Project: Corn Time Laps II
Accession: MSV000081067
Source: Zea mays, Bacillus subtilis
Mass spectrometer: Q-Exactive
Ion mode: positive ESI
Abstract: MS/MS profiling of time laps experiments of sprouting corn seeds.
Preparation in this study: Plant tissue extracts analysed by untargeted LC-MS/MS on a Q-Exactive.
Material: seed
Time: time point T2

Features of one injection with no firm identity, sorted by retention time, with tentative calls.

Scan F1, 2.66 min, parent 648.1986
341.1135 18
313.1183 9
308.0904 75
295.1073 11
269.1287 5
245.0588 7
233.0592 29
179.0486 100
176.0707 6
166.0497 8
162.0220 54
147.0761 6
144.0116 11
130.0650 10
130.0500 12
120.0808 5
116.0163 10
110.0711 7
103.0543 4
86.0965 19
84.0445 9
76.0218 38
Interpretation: By mass alone: 147.0761 C5H11N2O3+, 130.0650 C9H8N+, 130.0500 C5H8NO3+, 120.0808 C8H10N+, 110.0711 C5H8N3+, 86.0965 C5H12N+, 84.0445 C4H6NO+.

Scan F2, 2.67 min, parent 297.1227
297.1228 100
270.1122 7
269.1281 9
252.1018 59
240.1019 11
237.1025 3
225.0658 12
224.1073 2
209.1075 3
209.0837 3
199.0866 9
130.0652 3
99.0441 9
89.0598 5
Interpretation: Reads as metal adduct ion. (p = 0.56)

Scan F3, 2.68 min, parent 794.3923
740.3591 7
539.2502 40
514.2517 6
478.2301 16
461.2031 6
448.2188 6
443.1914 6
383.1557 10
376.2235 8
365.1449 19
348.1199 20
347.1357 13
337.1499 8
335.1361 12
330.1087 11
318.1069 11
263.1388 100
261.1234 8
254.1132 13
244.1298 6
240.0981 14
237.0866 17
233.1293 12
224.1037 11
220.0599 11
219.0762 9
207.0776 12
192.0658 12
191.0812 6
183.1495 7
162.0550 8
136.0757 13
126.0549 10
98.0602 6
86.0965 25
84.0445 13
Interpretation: By mass alone: 86.0965 C5H12N+, 84.0445 C4H6NO+.

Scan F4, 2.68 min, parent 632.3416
614.3301 18 [C30H44N7O7+ loss of H2O]
376.2234 16
370.2088 45 [C16H28N5O5+]
353.1821 19 [C16H25N4O5+]
352.1980 38
325.1867 10
263.1388 100 [C14H19N2O3+]
257.1243 47
240.0979 52
239.1139 67
238.1058 4 [C8H12N7O2+]
223.0714 8
222.0873 9 [C10H12N3O3+]
212.1031 9 [C9H14N3O3+]
211.1436 5 [C11H19N2O2+]
211.1190 24 [C9H15N4O2+]
195.0763 5 [C9H11N2O3+]
183.1493 4 [C10H19N2O+]
146.0924 28 [C5H12N3O2+]
129.0658 27 [C5H9N2O2+]
128.0819 25 [C5H10N3O+]
101.0710 20 [C4H9N2O+]
86.0965 55 [C5H12N+]
84.0445 21 [C4H6NO+]
83.0603 7 [C4H7N2+]
Interpretation: C30H46N7O8+; most likely C30H45N7O8 as [M+H]+. No structure assigned. Likely class: Polypeptides. (p = 0.83)

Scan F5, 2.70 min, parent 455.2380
455.2330 8
437.2256 7 [C22H33N2O7+ loss of H2O]
419.2183 48 [C22H31N2O6+ loss of 2 H2O]
401.2076 17 [C22H29N2O5+ loss of 3 H2O]
371.1967 100 [C21H27N2O4+ loss of CH8O4]
311.1752 11 [C19H23N2O2+]
306.1337 11 [C16H20NO5+]
293.1852 9 [C16H25N2O3+]
258.1124 17
234.1126 5 [C13H16NO3+]
230.1388 24 [C11H20NO4+]
229.1547 96 [C11H21N2O3+]
227.1755 19 [C12H23N2O2+]
212.1285 12 [C11H18NO3+]
199.1805 27 [C11H23N2O+]
198.0912 6 [C13H12NO+]
196.1329 11 [C11H18NO2+]
194.1179 10 [C11H16NO2+]
180.1019 27 [C10H14NO2+]
164.1071 31 [C10H14NO+]
147.0765 4 [C5H11N2O3+]
147.0441 4 [C9H7O2+]
136.0755 4 [C8H10NO+]
130.0499 6 [C5H8NO3+]
120.0808 14 [C8H10N+]
116.0707 13 [C5H10NO2+]
86.0965 67 [C5H12N+]
81.0335 5 [C5H5O+]
Interpretation: C22H35N2O8+; most likely C22H34N2O8 as [M+H]+. No structure assigned. Likely class: Carboxylic acids and derivatives. (p = 0.80).
Possible structures for C22H34N2O8 [M+H]+ (probability): COC(=O)C(Cc1ccccc1)NC(=O)C(CC(C)C)NCC(=O)C(O)C(O)C(O)CO (in silico) 0.11; not listed 0.89

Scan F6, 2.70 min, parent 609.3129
609.3069 5 [C29H45N4O10+ (precursor)]
555.2806 5 [C29H39N4O7+ loss of 3 H2O]
525.2701 4
311.1588 5 [C15H23N2O5+]
301.1750 8 [C14H25N2O5+]
293.1490 19 [C15H21N2O4+]
283.1653 16 [C14H23N2O4+]
265.1543 25 [C14H21N2O3+]
263.1388 100 [C14H19N2O3+]
235.1442 29 [C13H19N2O2+]
213.1236 7 [C10H17N2O3+]
212.1284 4 [C11H18NO3+]
211.1443 9 [C11H19N2O2+]
188.0919 19 [C8H14NO4+]
183.1491 9 [C10H19N2O+]
152.0707 4 [C8H10NO2+]
122.0602 6 [C7H8NO+]
120.0810 4 [C8H10N+]
99.0554 5 [C4H7N2O+]
86.0965 18 [C5H12N+]
Interpretation: C29H45N4O10+; most likely C29H44N4O10 as [M+H]+. No structure assigned. (p = 0.80)

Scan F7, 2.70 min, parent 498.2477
481.2326 13
414.2017 7 [C22H28N3O5+ loss of CH8O4]
378.2026 22 [C19H28N3O5+]
359.1980 10 [C20H27N2O4+]
322.2117 37 [C17H28N3O3+]
311.1750 8
305.1851 9 [C17H25N2O3+]
303.1689 22 [C17H23N2O3+]
285.1595 16 [C17H21N2O2+]
275.1751 51 [C16H23N2O2+]
270.1806 6 [C13H24N3O3+]
270.1447 6 [C12H20N3O4+]
265.1180 8 [C13H17N2O4+]
261.1587 16 [C15H21N2O2+]
257.1650 15 [C16H21N2O+]
248.1274 8 [C14H18NO3+]
244.1288 8 [C10H18N3O4+]
234.1125 66 [C13H16NO3+]
233.1646 19 [C14H21N2O+]
230.1392 13 [C11H20NO4+]
229.1704 9 [C15H21N2+]
223.1078 28 [C11H15N2O3+]
212.1277 6 [C11H18NO3+]
177.0546 92 [C10H9O3+]
164.1077 6 [C10H14NO+]
162.0913 28 [C10H12NO+]
147.0763 8 [C5H11N2O3+]
146.0603 6 [C9H8NO+]
145.0285 23 [C9H5O2+]
130.0499 7 [C5H8NO3+]
128.1070 100 [C7H14NO+]
120.0808 54 [C8H10N+]
116.0707 9 [C5H10NO2+]
101.0709 7 [C4H9N2O+]
86.0965 100 [C5H12N+]
84.0446 7 [C4H6NO+]
Interpretation: Best ion formula, uncertain: C23H36N3O9+. This scan alone may not settle the call. (p = 0.65)

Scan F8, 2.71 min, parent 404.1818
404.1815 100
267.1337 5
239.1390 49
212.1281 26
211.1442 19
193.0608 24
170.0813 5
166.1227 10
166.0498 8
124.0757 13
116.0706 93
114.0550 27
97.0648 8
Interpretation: By mass alone: 116.0706 C5H10NO2+, 114.0550 C5H8NO2+. Formula candidates: C20H26N3O6+ (score 0.40, explains 100%).
